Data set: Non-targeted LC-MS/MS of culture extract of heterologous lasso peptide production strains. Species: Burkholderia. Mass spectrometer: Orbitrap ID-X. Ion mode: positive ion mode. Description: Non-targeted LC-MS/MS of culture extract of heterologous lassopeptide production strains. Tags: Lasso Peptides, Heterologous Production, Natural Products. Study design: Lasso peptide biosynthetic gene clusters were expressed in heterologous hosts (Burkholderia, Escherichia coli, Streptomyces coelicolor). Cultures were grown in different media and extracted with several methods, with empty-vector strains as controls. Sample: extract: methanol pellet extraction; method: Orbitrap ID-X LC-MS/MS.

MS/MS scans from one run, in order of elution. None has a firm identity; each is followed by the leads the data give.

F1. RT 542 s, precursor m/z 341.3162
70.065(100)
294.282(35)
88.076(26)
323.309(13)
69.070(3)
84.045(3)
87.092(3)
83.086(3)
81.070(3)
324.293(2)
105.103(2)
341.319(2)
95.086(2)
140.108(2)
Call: Likely formula C20H40N2O2 ([M+H]+, ion C20H41N2O2+). Confidence 0.87.
Assigned peaks: 341.319: precursor | 88.076: C4H10NO+ | 70.065: C4H8N+

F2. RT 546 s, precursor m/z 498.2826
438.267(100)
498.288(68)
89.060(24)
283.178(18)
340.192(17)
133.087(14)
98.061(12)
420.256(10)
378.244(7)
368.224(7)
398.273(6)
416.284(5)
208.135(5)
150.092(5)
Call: By mass alone: 98.061 C5H8NO+, 89.060 C4H9O2+. Commonly read as 89.060 (polyethylene glycol unit), though other structures fit. No formula scored well. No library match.

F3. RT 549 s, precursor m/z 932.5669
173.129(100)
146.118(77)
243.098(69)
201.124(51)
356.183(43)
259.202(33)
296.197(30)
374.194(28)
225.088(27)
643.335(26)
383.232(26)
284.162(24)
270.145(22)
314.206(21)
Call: By mass alone: 173.129 C8H17N2O2+, 146.118 C7H16NO2+. No formula scored well. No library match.

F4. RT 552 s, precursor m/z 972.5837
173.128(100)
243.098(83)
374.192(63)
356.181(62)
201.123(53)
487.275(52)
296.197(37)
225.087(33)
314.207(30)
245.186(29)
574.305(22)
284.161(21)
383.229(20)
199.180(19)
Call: By mass alone: 173.128 C8H17N2O2+. No formula scored well. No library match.

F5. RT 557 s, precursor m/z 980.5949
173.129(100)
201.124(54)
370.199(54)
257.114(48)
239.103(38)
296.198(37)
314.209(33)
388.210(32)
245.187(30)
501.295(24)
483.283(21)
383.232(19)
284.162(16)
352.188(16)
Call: Best ion formula, uncertain: C44H92N3O16P2+. Another ion of the same compound would help confirm this. Confidence 0.55.
Assigned peaks: 388.210: C15H35NO8P+ | 370.199: C15H33NO7P+ | 314.209: C13H33NO5P+ | 296.198: C13H31NO4P+ | 284.162: C11H27NO5P+ | 239.103: C11H15N2O4+ | 201.124: C9H17N2O3+ | 173.129: C8H17N2O2+

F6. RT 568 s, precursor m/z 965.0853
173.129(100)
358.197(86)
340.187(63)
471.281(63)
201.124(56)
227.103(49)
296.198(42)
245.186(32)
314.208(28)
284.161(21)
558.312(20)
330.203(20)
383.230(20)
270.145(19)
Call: By mass alone: 173.129 C8H17N2O2+. No formula scored well. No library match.

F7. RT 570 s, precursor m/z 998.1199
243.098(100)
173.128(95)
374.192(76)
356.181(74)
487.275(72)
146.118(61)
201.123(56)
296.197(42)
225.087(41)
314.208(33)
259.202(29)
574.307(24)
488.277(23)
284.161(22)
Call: By mass alone: 173.128 C8H17N2O2+, 146.118 C7H16NO2+. No formula scored well. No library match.

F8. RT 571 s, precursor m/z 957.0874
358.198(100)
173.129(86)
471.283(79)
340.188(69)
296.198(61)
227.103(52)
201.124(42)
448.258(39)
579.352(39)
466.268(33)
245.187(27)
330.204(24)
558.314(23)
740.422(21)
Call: By mass alone: 173.129 C8H17N2O2+. No formula scored well. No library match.

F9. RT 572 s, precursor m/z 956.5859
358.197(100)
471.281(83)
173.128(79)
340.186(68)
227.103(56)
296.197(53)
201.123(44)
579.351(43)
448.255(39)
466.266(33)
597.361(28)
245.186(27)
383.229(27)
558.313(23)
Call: By mass alone: 173.128 C8H17N2O2+. No formula scored well. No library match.

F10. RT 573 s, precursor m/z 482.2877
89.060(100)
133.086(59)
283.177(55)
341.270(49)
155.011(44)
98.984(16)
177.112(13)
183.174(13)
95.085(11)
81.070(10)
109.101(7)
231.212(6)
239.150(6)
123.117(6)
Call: A weak lead: LPE 17:1;O, C22H44NO8P, [M+H]+. Confidence 0.86.
Assigned peaks: 283.177: C15H25NO4+• | 183.174: C12H23O+ | 177.112: C8H17O4+ | 155.011: C3H8O5P+ | 133.086: C6H13O3+ | 123.117: C9H15+ | 109.101: C8H13+ | 98.984: H4O4P+ | 95.085: C7H11+ | 89.060: C4H9O2+ | 81.070: C6H9+

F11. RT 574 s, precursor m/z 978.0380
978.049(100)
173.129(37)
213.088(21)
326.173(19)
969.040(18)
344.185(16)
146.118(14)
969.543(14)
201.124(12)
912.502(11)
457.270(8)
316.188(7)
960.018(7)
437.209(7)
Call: By mass alone: 173.129 C8H17N2O2+, 146.118 C7H16NO2+. No formula scored well. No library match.

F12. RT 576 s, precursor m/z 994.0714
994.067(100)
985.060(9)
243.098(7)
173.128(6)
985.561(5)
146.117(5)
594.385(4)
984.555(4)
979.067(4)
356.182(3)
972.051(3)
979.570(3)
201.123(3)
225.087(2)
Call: By mass alone: 173.128 C8H17N2O2+, 146.117 C7H16NO2+. No formula scored well. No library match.

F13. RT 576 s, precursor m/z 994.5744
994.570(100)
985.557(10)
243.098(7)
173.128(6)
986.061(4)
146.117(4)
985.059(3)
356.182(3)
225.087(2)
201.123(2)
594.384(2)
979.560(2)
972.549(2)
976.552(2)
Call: By mass alone: 173.128 C8H17N2O2+, 146.117 C7H16NO2+. No formula scored well. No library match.

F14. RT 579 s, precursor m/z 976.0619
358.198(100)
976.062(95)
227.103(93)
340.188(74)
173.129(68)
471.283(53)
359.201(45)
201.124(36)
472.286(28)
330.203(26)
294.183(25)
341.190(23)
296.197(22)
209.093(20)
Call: By mass alone: 173.129 C8H17N2O2+. No formula scored well. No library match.

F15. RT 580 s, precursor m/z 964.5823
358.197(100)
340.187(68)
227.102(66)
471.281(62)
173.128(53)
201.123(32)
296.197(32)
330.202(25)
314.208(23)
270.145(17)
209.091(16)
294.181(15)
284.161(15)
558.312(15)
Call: By mass alone: 173.128 C8H17N2O2+. No formula scored well. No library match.

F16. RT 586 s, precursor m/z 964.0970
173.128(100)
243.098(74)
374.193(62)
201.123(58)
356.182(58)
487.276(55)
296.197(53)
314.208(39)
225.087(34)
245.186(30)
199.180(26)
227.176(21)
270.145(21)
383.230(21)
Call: By mass alone: 173.128 C8H17N2O2+. No formula scored well. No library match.

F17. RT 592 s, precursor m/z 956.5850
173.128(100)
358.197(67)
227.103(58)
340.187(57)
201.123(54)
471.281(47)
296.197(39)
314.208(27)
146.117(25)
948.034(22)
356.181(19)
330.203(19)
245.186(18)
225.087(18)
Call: By mass alone: 173.128 C8H17N2O2+, 146.117 C7H16NO2+. No formula scored well. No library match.

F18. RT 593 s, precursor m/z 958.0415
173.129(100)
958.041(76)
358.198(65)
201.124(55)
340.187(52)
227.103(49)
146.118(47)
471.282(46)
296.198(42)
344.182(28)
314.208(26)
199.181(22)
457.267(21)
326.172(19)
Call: By mass alone: 173.129 C8H17N2O2+, 146.118 C7H16NO2+. No formula scored well. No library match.

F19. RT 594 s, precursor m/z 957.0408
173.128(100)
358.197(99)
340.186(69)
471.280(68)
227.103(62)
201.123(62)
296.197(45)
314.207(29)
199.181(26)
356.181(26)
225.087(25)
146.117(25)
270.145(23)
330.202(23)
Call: By mass alone: 173.128 C8H17N2O2+, 146.117 C7H16NO2+. No formula scored well. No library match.

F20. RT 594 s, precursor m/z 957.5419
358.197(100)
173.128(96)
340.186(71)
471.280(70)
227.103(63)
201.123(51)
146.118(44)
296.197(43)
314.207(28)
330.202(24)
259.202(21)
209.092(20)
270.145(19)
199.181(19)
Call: By mass alone: 173.128 C8H17N2O2+, 146.118 C7H16NO2+. No formula scored well. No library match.

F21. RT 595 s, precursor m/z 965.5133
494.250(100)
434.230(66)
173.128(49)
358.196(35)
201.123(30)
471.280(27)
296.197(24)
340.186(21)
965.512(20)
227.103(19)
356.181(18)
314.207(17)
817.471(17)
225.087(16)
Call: By mass alone: 173.128 C8H17N2O2+. No formula scored well. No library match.

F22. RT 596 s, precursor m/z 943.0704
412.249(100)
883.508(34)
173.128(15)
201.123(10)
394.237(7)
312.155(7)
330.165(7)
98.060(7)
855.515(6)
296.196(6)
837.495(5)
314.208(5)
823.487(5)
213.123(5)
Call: By mass alone: 173.128 C8H17N2O2+, 98.060 C5H8NO+. No formula scored well. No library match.

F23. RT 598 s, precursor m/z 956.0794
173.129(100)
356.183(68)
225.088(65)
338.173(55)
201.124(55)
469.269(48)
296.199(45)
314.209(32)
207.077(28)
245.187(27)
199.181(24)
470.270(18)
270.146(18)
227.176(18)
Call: No formula scored well. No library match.

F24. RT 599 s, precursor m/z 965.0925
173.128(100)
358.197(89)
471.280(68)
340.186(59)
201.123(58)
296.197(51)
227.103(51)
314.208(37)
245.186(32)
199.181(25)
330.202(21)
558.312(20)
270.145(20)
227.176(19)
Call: By mass alone: 173.128 C8H17N2O2+. No formula scored well. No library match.

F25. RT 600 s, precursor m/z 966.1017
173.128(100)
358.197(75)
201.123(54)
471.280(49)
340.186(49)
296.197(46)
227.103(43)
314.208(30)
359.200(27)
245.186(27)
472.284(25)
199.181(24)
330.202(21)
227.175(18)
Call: By mass alone: 173.128 C8H17N2O2+. No formula scored well. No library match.

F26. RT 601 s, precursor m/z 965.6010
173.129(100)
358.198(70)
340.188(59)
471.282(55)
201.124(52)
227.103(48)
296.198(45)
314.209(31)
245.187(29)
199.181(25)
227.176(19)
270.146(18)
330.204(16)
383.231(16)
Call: By mass alone: 173.129 C8H17N2O2+. No formula scored well. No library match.

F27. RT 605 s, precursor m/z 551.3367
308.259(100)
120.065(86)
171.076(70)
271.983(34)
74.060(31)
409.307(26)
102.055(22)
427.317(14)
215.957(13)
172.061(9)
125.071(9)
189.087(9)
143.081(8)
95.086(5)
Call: By mass alone: 171.076 C7H11N2O3+, 143.081 C6H11N2O2+, 125.071 C6H9N2O+, 120.065 C4H10NO3+, 102.055 C4H8NO2+, 74.060 C3H8NO+. Formula candidates: C26H51N2O8S+ (88% of fragment height). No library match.

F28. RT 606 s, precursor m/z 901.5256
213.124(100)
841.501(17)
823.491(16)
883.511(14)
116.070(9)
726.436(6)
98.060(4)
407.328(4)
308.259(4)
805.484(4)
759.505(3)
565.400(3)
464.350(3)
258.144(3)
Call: Best ion formula, uncertain: C52H73N2O11+. This scan alone may not settle the call. Confidence 0.54.
Assigned peaks: 883.511: C52H71N2O10+ (H2O lost) | 841.501: C50H69N2O9+ (C2H4O2 lost) | 823.491: C50H67N2O8+ (C2H6O3 lost) | 726.436: C45H60NO7+ (C7H13NO4 lost) | 407.328: C24H43N2O3+ | 308.259: C19H34NO2+ | 213.124: C10H17N2O3+ | 116.070: C5H10NO2+ | 98.060: C5H8NO+

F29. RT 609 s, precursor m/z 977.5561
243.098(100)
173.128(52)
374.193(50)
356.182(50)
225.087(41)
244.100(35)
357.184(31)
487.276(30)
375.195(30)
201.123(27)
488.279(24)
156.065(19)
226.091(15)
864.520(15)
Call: By mass alone: 173.128 C8H17N2O2+. No formula scored well. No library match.
